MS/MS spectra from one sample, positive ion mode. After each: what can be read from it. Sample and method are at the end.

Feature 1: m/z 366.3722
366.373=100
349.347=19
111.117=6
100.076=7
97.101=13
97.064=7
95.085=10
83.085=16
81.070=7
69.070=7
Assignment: Likely formula C24H47NO ([M+H]+, ion C24H48NO+). Estimated probability 0.94. Observed at 19.2 min.
Peaks:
- 69.070: C5H9+
- 81.070: C6H9+
- 83.085: C6H11+
- 95.085: C7H11+
- 97.064: C6H9O+
- 97.101: C7H13+
- 100.076: C5H10NO+
- 111.117: C8H15+
- 349.347: C24H45O+
- 366.373: precursor

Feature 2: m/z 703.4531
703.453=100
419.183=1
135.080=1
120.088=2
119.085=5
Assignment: Best ion formula, uncertain: C42H64NaO7+. Estimated probability 0.84. Observed at 20.3 min.
Chance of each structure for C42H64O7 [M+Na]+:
- 14% CCCCCCCCCCCCCCCCCC(=O)OCC(O)C1OC(c2ccc(C)c(C)c2)OC2COC(c3ccc(C)c(C)c3)OC21
- 86% not listed
Peaks:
- 119.085: C9H11+
- 135.080: C9H11O+
- 419.183: C24H28NaO5+
- 703.453: precursor

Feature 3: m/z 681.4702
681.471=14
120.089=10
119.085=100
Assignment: Best ion formula, uncertain: C42H65O7+. Another ion of the same compound would help confirm this. Estimated probability 0.82. Observed at 20.3 min.
Peaks:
- 119.085: C9H11+
- 681.471: precursor

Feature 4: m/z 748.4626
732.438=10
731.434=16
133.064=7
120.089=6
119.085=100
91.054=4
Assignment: Precursor loses NH3 to 731.434. Low-mass fragments fit 119.085 C9H11+. Observed at 19.4 min.

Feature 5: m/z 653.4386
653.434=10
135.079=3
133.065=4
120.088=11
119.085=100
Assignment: Best ion formula, uncertain: C40H61O7+. Another ion of the same compound would help confirm this. Estimated probability 0.78. Observed at 19.3 min.
Peaks:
- 119.085: C9H11+
- 133.065: C9H9O+
- 653.434: precursor

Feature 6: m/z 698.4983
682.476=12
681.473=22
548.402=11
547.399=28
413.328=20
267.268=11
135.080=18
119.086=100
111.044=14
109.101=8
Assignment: Best ion formula, uncertain: C42H68NO7+. Estimated probability 0.64. Observed at 20.0 min.
Chance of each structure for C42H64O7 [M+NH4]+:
- 33% CCCCCCCCCCCCCCCCCC(=O)OCC(O)C1OC(c2ccc(C)c(C)c2)OC2COC(c3ccc(C)c(C)c3)OC21
- 67% not listed
Peaks:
- 109.101: C8H13+
- 111.044: C6H7O2+
- 119.086: C9H11+
- 135.080: C9H11O+
- 267.268: C18H35O+
- 413.328: C27H43NO2+•
- 547.399: C33H55O6+
- 681.473: C42H65O7+
- 682.476: C42H66O7+•

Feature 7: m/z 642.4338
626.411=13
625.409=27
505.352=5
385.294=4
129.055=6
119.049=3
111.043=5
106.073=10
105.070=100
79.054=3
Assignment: Best ion formula, uncertain: C38H60NO7+. Estimated probability 0.63. Observed at 19.0 min.
Chance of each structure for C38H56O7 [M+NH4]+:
- 16% CCCCCCCCCCCCCCCC(=O)OCC(O)C1OC(c2ccc(C)cc2)OC2COC(c3ccc(C)cc3)OC21 (in silico)
- 84% not listed
Peaks:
- 105.070: C8H9+
- 111.043: C6H7O2+
- 129.055: C6H9O3+
- 505.352: C30H49O6+
- 625.409: C38H57O7+

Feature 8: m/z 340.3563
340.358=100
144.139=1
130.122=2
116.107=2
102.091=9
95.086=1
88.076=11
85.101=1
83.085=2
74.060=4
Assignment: [M+H]+ of C22H45NO; a weak lead is Docosanamide, CCCCCCCCCCCCCCCCCCCCCC(N)=O or something close to it. Estimated probability 0.67. Observed at 19.1 min.
Chance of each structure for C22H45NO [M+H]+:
- 67% Docosanamide, CCCCCCCCCCCCCCCCCCCCCC(N)=O
- 33% not listed
Peaks:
- 74.060: C3H8NO+
- 83.085: C6H11+
- 85.101: C6H13+
- 88.076: C4H10NO+
- 95.086: C7H11+
- 102.091: C5H12NO+
- 116.107: C6H14NO+
- 130.122: C7H16NO+
- 144.139: C8H18NO+
- 340.358: precursor

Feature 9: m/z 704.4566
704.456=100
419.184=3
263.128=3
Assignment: Best ion formula, uncertain: C42H64NaO7+. What was isolated is the M+1 isotope of that ion. Estimated probability 0.78. Observed at 20.3 min.

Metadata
Sample origin: Burkholderia
Mass spectrometer: impact
Sample metadata: medium: LB; extract: ethyl acetate; time: 48 h
Study: Burkholderia trimethoprim LB
MassIVE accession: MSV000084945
